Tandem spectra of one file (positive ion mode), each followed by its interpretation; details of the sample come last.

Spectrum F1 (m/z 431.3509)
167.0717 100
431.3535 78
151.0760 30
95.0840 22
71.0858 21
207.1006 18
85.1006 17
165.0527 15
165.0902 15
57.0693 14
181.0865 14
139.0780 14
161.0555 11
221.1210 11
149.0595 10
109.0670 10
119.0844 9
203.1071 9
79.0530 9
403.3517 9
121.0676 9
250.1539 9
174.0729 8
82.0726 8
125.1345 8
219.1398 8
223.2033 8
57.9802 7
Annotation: Ion formula probably C28H47O3+. This scan alone may not settle the call. Retention time: 1511 s.

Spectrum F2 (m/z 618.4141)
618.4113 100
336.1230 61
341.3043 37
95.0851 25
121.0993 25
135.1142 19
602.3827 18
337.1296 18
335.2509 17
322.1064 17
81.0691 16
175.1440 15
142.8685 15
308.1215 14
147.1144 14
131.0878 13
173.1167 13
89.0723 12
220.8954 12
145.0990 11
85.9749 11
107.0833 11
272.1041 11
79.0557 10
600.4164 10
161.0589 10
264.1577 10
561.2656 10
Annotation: By mass alone: 95.0851 C7H11+, 81.0691 C6H9+. Retention time: 1506 s.

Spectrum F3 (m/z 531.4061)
105.0005 100 C3H5O2S+
345.2089 41 C18H33O4S+
57.0692 34 C4H9+
123.0097 29
85.1010 24 C6H13+
97.1014 23 C7H13+
95.0845 18 C7H11+
167.1790 15 C12H23+
321.0408 15
71.0843 15
111.1162 14 C8H15+
73.0294 14
99.1163 13 C7H15+
71.0565 13
389.2469 12
177.0509 12
291.1971 11 C15H31O3S+
125.1312 10 C9H17+
55.0179 10 C3H3O+
237.0529 10
74.0958 10
166.1223 10
105.0726 9 C5H13S+
456.1667 9
129.0705 9 C10H9+
242.2217 9
440.6541 9
511.2534 9
Annotation: [M+H]+ of C30H58O5S; probably CCCCCCCCCCCCOC(=O)CCSCCC(=O)OCCCCCCC(O)CCCCC or a near isomer. Confidence 0.82. Retention time: 1516 s.
Possible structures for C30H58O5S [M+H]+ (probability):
Didodecyl 3,3'-sulphinylbispropionate, CCCCCCCCCCCCOC(=O)CC[S+]([O-])CCC(=O)OCCCCCCCCCCCC, p=0.19
CCCCCCCCCCCCOC(=O)CCSCCC(=O)OCCCCCCC(O)CCCCC, p=0.07
CCCCCCCCCCCCOC(=O)CCSCCC(=O)OCCCCCCCCCCCCO (in silico), p=0.03
none of these, p=0.71

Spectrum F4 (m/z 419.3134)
149.0221 100 C8H5O3+
85.0994 36
71.0846 22 C5H11+
127.1486 17 C9H19+
151.0759 16 C9H11O2+
152.0799 16
121.0296 13
117.0636 12
275.1676 11
150.0263 11
122.0705 10
83.0505 10
163.0799 10
207.2148 10
417.3682 10
189.0950 9
109.1044 9
135.0496 9
251.0404 9
133.0873 8
245.2194 8
57.0681 8
85.1134 8
107.0846 7 C8H11+
363.2684 6
379.1150 6
201.1264 6 C14H17O+
252.1922 6
Annotation: C26H43O4+; most likely C26H42O4 as [M+H]+. No structure assigned. Confidence 0.89. Retention time: 1519 s.
Possible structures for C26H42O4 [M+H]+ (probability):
Diisononyl phthalate, CC(C)CCCCCCOC(=O)c1ccccc1C(=O)OCCCCCCC(C)C, p=0.10
Octyl decyl phthalate, CCCCCCCCCCOC(=O)c1ccccc1C(=O)OCCCCCCCC, p=0.05
Maxacalcitol, C=C1C(=CC=C2CCCC3(C)C2CCC3C(C)OCCC(C)(C)O)CC(O)CC1O, p=0.05
Bis(3,5,5-trimethylhexyl) phthalate, CC(CCOC(=O)c1ccccc1C(=O)OCCC(C)CC(C)(C)C)CC(C)(C)C, p=0.04
bis(3,4,4-trimethylhexyl) benzene-1,2-dicarboxylate, CCC(C)(C)C(C)CCOC(=O)c1ccccc1C(=O)OCCC(C)C(C)(C)CC, p=0.03
none of these, p=0.73

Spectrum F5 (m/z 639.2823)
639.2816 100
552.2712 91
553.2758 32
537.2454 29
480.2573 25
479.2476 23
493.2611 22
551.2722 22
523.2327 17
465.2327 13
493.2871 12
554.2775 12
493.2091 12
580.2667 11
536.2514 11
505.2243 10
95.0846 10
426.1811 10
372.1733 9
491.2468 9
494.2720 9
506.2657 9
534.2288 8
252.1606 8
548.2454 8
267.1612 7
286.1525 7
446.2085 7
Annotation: By mass alone: 95.0846 C7H11+. Retention time: 1513 s.

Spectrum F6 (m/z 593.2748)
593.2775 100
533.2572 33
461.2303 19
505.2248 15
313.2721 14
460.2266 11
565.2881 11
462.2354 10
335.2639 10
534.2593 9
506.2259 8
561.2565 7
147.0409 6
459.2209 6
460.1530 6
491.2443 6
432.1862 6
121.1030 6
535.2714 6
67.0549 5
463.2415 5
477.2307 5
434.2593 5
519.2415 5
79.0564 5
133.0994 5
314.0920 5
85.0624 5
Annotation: Ion formula probably C35H37N4O5+. This scan alone may not settle the call. Retention time: 1504 s.

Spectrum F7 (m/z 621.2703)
621.2717 100 precursor
561.2509 46 C34H33N4O4+ (loss of C2H4O2)
533.2570 23 C33H33N4O3+ (loss of C3H4O3)
593.2808 18
562.2484 16 C35H34N2O5+•
475.2142 14
619.4193 11
447.2151 10
474.2074 10 C32H28NO3+
534.2576 9
341.3069 9
336.1252 7 C23H16N2O+•
446.2099 6 C31H28NO2+
594.2798 6
563.2524 6
337.1280 6 C18H17N4O3+
342.3030 5
335.2528 5
445.2128 5
460.1855 4 C26H26N3O5+
619.5271 4
137.0611 4
433.2000 4
505.2458 4
487.2238 4
261.2165 3
565.2860 3
149.1318 3 C11H17+
Annotation: Ion formula probably C36H37N4O6+. This scan alone may not settle the call. Confidence 0.70. Retention time: 1519 s.

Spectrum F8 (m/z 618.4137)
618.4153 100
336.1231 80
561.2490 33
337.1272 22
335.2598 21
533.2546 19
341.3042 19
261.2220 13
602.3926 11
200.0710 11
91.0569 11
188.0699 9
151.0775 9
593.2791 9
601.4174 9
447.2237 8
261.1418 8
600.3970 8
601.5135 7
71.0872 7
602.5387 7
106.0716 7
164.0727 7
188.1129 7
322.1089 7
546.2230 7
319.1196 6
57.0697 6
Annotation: By mass alone: 57.0697 C4H9+. Retention time: 1517 s.

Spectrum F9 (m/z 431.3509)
167.0704 100 C9H11O3+
431.3514 57 precursor
151.0747 37 C9H11O2+
57.0699 27 C4H9+
137.0611 20
168.0715 18
71.0865 14
195.1009 12 C11H15O3+
165.0910 10 C10H13O2+
207.1017 10 C12H15O3+
179.0730 9
123.1195 9
139.0737 9
83.0853 8 C6H11+
193.0878 8
177.0909 8 C11H13O2+
205.1208 7 C13H17O2+
125.1334 7
156.0931 7
81.0738 6
91.0549 6 C7H7+
193.1215 6 C12H17O2+
347.2634 6
109.1049 6
69.0707 6 C5H9+
107.0822 6
120.0539 6
189.0939 6
Annotation: The ion is C28H47O3+. This scan alone may not settle the call. Confidence 0.95. Retention time: 1505 s.

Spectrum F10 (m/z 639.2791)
639.2814 100 precursor
552.2739 60 C35H38NO5+ (loss of CHN3O2)
551.2681 44 C35H37NO5+•
493.2601 30
537.2529 27 C34H35NO5+•
553.2840 17 C35H39NO5+•
479.2461 13
494.2640 13
548.2469 12
123.1538 12
491.2143 12 C28H31N2O6+
465.2293 11
579.2597 10 C34H35N4O5+ (loss of C2H4O2)
538.2505 9
475.2094 9
536.2097 8
560.2356 8 C31H34N3O7+ (loss of C5H5N)
595.3899 8
95.0856 8 C7H11+
480.2459 8 C27H34N3O5+
537.3177 8
191.1025 7 C7H15N2O4+
554.2814 7
133.1073 7 C4H13N4O+
523.2307 7
352.1296 6 C19H18N3O4+
506.2461 6
536.8784 6
Annotation: Ion formula probably C36H39N4O7+. Confidence 0.58. Retention time: 1512 s.

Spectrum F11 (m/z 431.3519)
167.0699 100 C9H11O3+
431.3481 42 precursor
151.0744 35 C9H11O2+
57.0697 30 C4H9+
95.0859 23 C7H11+
191.0685 19
123.0796 16 C8H11O+
147.1183 14
135.0807 13 C9H11O+
139.0739 13
141.1291 13
429.3295 13
177.0544 12 C10H9O3+
179.1059 12 C11H15O2+
99.1224 11
165.0538 11 C9H9O3+
175.0764 11
305.2111 11 C19H29O3+
149.0233 10 C8H5O3+
137.0589 10 C8H9O2+
67.0539 9 C5H7+
83.0863 9 C6H11+
166.0561 9
204.1148 9
207.0973 8
121.1036 8
84.8970 8
155.0950 8
Annotation: Ion formula probably C28H47O3+. This scan alone may not settle the call. Confidence 0.86. Retention time: 1511 s.

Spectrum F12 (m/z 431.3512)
167.0705 100 C9H11O3+
431.3552 40 precursor
137.0585 33 C8H9O2+
165.0912 21 C10H13O2+
189.0887 15
151.0739 15
207.1030 13
71.0838 13
69.0684 13
57.0703 12 C4H9+
178.0667 11
165.0542 9 C9H9O3+
132.0577 9
149.0232 9 C8H5O3+
84.0871 8
191.1052 8 C12H15O2+
152.0813 8
176.0898 8
109.1005 8 C8H13+
145.0750 8
191.0694 8 C11H11O3+
163.0778 7
76.9314 7
134.0334 7
83.9556 7
118.1023 7
373.3188 7
70.8890 7
Annotation: The ion is C28H47O3+. This scan alone may not settle the call. Confidence 0.95. Retention time: 1505 s.

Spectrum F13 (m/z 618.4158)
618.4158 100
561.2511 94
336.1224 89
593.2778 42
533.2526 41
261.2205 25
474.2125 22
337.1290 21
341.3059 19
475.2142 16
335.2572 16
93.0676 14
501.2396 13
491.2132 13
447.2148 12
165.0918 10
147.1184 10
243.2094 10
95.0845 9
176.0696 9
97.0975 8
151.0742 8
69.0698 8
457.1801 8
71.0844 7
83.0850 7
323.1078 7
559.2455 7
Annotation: By mass alone: 83.0850 C6H11+, 71.0844 C5H11+, 69.0698 C5H9+. Retention time: 1519 s.

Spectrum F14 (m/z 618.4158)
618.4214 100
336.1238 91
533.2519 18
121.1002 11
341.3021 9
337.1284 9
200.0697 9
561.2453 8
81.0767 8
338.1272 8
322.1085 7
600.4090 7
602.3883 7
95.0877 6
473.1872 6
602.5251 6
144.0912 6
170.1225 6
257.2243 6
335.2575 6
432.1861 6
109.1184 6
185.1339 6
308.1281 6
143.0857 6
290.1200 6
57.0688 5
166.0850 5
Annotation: By mass alone: 143.0857 C11H11+, 121.1002 C9H13+, 57.0688 C4H9+. Retention time: 1517 s.

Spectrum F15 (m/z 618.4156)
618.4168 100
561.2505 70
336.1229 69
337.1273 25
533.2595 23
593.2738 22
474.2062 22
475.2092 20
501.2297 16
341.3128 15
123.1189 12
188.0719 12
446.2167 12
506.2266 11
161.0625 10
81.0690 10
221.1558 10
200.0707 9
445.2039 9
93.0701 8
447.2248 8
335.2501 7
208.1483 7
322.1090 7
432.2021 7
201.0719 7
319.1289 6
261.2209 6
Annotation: By mass alone: 93.0701 C7H9+, 81.0690 C6H9+. Retention time: 1519 s.

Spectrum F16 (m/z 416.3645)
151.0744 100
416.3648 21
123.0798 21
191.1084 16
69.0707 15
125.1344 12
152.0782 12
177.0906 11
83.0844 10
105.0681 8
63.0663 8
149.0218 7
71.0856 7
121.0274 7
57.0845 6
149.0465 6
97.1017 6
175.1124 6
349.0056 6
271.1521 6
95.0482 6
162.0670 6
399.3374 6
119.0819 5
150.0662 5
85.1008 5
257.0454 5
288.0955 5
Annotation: By mass alone: 97.1017 C7H13+, 85.1008 C6H13+, 83.0844 C6H11+, 71.0856 C5H11+, 69.0707 C5H9+. Retention time: 1509 s.

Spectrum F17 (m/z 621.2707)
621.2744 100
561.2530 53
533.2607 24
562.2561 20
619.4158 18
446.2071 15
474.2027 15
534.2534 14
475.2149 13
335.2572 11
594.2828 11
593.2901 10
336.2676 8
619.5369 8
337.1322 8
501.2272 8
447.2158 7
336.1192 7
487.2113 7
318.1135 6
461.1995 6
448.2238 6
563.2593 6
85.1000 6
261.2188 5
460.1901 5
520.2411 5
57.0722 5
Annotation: Mass differences fit C2H4O2 to 561.2530, C6H10O4 to 475.2149. By mass alone: 85.1000 C6H13+. Retention time: 1518 s.

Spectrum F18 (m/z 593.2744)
593.2759 100 precursor
533.2561 30 C33H33N4O3+ (loss of C2H4O2)
534.2558 14
505.2203 14 C31H29N4O3+ (loss of C4H8O2)
313.2757 13
335.2573 13
461.2306 12
460.2231 11 C27H30N3O4+
591.4984 8
459.2171 8
261.2236 8
93.0686 8
121.1047 6
81.0701 6 C6H9+
57.0703 5 C4H9+
133.0998 4
107.0867 4
95.0853 4 C7H11+
109.1003 4 C8H13+
432.1922 4
314.2747 4
462.2385 4 C27H32N3O4+
564.2402 4
336.2611 3
447.2177 3 C29H27N4O+
565.2892 3
446.2136 3
492.2565 3
Annotation: Ion formula probably C35H37N4O5+. Confidence 0.58. Retention time: 1518 s.

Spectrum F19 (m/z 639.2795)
639.2788 100 precursor
552.2737 40 C35H38NO5+ (loss of CHN3O2)
547.2318 24 C33H31N4O4+ (loss of C3H8O3)
480.2432 24 C34H30N3+
537.2567 24
427.1879 20
551.2722 18
479.2473 17
523.2354 15 C31H31N4O4+
538.2496 14
623.2510 14 C35H35N4O7+ (loss of CH4)
548.2312 13 C34H32N2O5+•
257.0315 13
491.2145 13 C28H31N2O6+
534.2381 12 C33H32N3O4+
466.2286 11 C33H28N3+
493.2635 11
465.2300 10
486.2403 10
367.1586 10 C16H23N4O6+
414.2547 10 C27H32N3O+
266.1017 9 C13H16NO5+
185.0804 9 C9H13O4+
201.1090 9
530.6108 9
503.2248 8
535.2598 8 C34H35N2O4+
113.1078 8 C6H13N2+
Annotation: Ion formula probably C36H39N4O7+. This ion alone may not settle the call. Confidence 0.57. Retention time: 1511 s.

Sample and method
Organism: Nepenthes x ventrata
Instrument: Bruker Daltonics maXis series
Study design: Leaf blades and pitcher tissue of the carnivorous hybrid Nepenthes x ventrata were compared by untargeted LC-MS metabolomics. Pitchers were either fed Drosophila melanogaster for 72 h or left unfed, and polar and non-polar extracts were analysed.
Extract: polar (methanol buffer)
Method: concentrated injection, positive mode
Time: 72 h
Treatment: fed Drosophila melanogaster
Material: leaf blade
Dataset: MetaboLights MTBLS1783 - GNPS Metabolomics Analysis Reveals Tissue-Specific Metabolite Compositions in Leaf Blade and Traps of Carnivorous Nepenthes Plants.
Tags: GNPS Metabolomics MetaboLights
Accession: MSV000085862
